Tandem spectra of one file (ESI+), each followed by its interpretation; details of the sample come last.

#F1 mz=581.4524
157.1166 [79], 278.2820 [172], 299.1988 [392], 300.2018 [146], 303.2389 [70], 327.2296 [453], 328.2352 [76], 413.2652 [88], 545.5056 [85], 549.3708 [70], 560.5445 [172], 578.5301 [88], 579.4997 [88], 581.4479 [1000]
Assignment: Tentative composition C36H62NaO4+. A better scan would help confirm this. Retention 10.3 min.

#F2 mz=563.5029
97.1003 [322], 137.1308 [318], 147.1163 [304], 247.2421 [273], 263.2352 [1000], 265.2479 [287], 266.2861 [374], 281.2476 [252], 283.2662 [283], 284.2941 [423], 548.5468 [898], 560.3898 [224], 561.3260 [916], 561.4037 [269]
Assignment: Composition C36H67O4+; not identified further. Some main peaks are unassigned, so the spectrum may be mixed. Retention 10.3 min.

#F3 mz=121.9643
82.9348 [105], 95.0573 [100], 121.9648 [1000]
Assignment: Likely inorganic or metal-containing ion. A better scan would help confirm this. Retention 10.3 min.

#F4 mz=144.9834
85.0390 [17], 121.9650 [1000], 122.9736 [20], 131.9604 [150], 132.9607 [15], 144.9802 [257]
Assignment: Tentative composition C5H2N2NaS+. A better scan would help confirm this. Some main peaks are unassigned, so the spectrum may be mixed. Retention 10.4 min.

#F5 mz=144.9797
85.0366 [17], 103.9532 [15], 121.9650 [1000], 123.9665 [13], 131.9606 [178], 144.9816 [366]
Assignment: Likely inorganic or metal-containing ion. A better scan would help confirm this. Retention 10.4 min.

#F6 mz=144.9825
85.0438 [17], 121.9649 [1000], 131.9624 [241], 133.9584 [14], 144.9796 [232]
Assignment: Tentative composition C2H7ClO3P+. A better scan would help confirm this. Some main peaks are unassigned, so the spectrum may be mixed. Retention 10.4 min.

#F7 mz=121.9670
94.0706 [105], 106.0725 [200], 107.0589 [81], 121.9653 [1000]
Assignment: Likely inorganic or metal-containing ion. A better scan would help confirm this. Retention 10.4 min.

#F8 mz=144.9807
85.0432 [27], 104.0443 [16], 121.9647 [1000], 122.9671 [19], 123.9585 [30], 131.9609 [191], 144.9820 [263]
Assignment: Likely inorganic or metal-containing ion. Retention 10.4 min.

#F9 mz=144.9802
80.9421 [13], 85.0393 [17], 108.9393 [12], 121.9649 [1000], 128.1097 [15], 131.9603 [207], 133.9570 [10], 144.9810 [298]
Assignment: Tentative composition C2H7ClO3P+. A better scan would help confirm this. Some main peaks are unassigned, so the spectrum may be mixed. Retention 10.4 min.

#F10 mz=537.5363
95.0623 [69], 101.0710 [63] (C4H9N2O+), 149.1279 [63] (C6H17N2O2+), 281.2889 [128], 282.2774 [1000] (C18H36NO+), 283.2821 [338], 299.3030 [363] (C18H39N2O+), 300.1758 [63], 300.3123 [94], 332.6526 [69], 453.7929 [61], 492.2491 [57], 535.4603 [69], 537.5384 [475] (precursor)
Assignment: C34H69N2O2+; most likely C34H68N2O2 as [M+H]+. No structure assigned. A better scan would help confirm this. Retention 10.5 min.
Chance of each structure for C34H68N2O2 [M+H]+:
- N-[2-(hexadecanoylamino)ethyl]hexadecanamide, CCCCCCCCCCCCCCCC(=O)NCCNC(=O)CCCCCCCCCCCCCCC (45%)
- none of these (55%)

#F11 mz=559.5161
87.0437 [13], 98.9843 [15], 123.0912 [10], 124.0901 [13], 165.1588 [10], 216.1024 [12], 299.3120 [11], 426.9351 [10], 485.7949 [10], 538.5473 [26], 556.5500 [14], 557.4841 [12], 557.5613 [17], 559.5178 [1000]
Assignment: Tentative composition C34H68N2NaO2+. Another ion of the same compound would help confirm this. Retention 10.5 min.

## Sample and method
Sample origin: Homo sapiens
Mass spectrometer: maXis
Study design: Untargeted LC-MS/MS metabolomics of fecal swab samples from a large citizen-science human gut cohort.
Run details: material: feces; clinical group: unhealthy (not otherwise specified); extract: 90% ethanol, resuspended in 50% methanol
Data set: AmericanGut3K dataset
Tags: Fecal
